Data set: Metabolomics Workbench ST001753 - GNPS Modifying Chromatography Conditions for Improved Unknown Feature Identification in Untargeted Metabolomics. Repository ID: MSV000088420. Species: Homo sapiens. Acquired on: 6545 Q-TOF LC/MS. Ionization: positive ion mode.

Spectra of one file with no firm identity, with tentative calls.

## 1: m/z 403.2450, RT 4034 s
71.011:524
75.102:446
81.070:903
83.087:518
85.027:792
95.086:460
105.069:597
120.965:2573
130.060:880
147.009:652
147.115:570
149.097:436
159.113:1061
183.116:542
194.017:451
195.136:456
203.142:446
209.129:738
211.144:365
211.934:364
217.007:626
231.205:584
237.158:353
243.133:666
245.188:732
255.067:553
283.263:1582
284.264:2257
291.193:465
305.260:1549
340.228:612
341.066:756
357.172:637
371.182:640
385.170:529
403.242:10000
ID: Low-mass fragments fit 95.086 C7H11+, 83.087 C6H11+, 81.070 C6H9+.

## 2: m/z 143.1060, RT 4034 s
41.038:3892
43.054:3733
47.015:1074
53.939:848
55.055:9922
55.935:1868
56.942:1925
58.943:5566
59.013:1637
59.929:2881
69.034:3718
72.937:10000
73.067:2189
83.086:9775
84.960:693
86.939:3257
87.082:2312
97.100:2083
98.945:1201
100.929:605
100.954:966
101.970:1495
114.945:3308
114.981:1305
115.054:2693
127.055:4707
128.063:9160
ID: Best ion formula, uncertain: C8H15O2+. Much of the strong signal is not assigned to this ion.

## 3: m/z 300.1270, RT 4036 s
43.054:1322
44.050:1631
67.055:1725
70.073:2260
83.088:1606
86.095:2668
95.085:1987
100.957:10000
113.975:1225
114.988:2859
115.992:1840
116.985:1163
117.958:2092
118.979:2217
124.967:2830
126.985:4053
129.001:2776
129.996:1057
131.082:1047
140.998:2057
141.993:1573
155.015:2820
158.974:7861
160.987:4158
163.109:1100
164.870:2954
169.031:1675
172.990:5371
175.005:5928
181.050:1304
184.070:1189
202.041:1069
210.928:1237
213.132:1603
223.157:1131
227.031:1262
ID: Low-mass fragments fit 95.085 C7H11+, 86.095 C5H12N+, 67.055 C5H7+, 44.050 C2H6N+, 43.054 C3H7+. Possible markers: 86.095 (leucine or isoleucine immonium).

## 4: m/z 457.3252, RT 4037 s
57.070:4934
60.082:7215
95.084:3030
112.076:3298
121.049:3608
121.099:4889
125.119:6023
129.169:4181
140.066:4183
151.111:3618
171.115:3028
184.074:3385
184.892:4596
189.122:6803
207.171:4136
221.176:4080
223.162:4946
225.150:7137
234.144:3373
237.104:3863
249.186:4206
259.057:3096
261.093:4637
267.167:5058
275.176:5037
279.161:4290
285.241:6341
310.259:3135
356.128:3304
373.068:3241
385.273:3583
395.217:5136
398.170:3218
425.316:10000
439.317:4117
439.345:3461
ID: Low-mass fragments fit 57.070 C4H9+.

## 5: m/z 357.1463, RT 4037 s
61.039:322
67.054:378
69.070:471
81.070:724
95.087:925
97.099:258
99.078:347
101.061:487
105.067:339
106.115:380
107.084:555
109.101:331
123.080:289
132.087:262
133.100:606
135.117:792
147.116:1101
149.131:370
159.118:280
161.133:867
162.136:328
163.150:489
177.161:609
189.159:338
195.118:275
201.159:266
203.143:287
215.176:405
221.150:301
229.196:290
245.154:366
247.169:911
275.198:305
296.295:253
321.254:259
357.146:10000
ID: Low-mass fragments fit 161.133 C12H17+, 135.117 C10H15+, 133.100 C10H13+, 95.087 C7H11+, 81.070 C6H9+.

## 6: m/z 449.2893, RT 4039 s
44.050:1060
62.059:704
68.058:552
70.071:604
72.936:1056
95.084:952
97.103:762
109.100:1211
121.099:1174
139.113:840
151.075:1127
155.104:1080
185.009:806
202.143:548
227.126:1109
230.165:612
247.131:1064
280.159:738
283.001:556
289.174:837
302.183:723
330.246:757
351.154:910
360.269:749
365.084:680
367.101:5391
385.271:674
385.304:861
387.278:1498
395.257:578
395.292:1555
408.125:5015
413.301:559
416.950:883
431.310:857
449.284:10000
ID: Precursor loses 3 H2O to 395.257, CH2O2 + H2O to 385.271. Low-mass fragments fit 139.113 C9H15O+, 62.059 C2H8NO+, 44.050 C2H6N+.

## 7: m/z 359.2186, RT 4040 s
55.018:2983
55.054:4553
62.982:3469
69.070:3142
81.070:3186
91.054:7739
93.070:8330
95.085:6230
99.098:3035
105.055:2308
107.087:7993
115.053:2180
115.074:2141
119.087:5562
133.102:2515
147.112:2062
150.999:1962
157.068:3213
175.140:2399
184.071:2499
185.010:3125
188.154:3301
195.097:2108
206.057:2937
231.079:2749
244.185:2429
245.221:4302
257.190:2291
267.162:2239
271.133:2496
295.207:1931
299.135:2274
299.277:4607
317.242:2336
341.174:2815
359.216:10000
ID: Low-mass fragments fit 95.085 C7H11+, 93.070 C7H9+, 91.054 C7H7+, 81.070 C6H9+, 55.054 C4H7+. Possible markers: 91.054 (benzyl or tropylium).

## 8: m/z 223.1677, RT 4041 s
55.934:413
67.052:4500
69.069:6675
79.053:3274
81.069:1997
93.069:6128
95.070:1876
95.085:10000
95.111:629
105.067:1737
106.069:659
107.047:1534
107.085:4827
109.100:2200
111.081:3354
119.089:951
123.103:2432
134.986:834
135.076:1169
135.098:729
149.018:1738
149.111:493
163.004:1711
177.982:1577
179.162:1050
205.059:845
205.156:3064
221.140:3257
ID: Ranked ion formulas (unconfirmed): C14H23O2+, score 0.69. Precursor loses H2O to 205.156. Low-mass fragments fit 109.100 C8H13+, 107.085 C8H11+, 95.085 C7H11+, 69.069 C5H9+.

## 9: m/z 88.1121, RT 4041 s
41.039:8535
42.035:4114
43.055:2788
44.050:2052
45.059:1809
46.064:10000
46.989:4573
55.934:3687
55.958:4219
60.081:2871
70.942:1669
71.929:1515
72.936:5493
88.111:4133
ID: Likely formula C5H13N ([M+H]+, ion C5H14N+).

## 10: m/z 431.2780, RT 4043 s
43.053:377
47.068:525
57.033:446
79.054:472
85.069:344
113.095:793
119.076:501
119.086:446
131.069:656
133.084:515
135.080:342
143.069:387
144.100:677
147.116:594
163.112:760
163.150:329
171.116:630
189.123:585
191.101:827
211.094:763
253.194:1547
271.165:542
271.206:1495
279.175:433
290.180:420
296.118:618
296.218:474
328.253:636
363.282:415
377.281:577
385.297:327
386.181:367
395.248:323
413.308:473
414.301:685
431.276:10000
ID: Low-mass fragments fit 119.086 C9H11+, 79.054 C6H7+, 57.033 C3H5O+, 43.053 C3H7+.

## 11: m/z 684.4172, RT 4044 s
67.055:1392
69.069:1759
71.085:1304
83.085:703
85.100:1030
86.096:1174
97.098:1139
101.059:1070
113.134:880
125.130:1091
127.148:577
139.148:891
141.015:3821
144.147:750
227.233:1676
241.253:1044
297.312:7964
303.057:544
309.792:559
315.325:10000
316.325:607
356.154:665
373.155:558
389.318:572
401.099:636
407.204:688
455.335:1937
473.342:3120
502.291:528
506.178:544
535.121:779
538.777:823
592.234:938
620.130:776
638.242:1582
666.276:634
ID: Low-mass fragments fit 86.096 C5H12N+, 85.100 C6H13+, 71.085 C5H11+, 69.069 C5H9+, 67.055 C5H7+.

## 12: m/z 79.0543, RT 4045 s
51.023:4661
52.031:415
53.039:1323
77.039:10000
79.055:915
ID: Best ion formula, uncertain: C6H7+.

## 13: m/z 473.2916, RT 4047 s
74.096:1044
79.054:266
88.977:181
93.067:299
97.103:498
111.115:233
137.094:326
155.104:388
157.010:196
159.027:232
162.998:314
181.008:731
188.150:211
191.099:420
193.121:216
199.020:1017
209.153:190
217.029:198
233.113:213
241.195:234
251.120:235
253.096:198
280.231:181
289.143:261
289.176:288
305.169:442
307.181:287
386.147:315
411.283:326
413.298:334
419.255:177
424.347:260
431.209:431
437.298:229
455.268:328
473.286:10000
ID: Low-mass fragments fit 79.054 C6H7+, 74.096 C4H12N+.

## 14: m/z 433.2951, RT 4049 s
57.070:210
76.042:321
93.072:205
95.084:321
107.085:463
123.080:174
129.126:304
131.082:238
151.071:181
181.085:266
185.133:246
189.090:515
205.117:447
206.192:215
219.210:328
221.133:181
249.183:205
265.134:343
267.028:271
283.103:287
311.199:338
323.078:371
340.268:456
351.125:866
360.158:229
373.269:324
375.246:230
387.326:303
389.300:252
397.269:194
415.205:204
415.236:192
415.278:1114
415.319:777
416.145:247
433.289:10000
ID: Low-mass fragments fit 107.085 C8H11+, 57.070 C4H9+.

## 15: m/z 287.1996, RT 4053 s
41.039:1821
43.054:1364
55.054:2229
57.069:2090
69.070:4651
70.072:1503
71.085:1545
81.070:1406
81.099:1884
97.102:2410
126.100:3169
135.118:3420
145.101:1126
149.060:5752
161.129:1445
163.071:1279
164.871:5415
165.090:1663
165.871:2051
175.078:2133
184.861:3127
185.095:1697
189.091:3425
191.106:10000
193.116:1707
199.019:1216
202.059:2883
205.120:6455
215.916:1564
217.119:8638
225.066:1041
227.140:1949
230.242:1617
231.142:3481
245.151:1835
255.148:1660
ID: Best ion formula, uncertain: C19H27O2+. Much of the strong signal is not assigned to this ion.
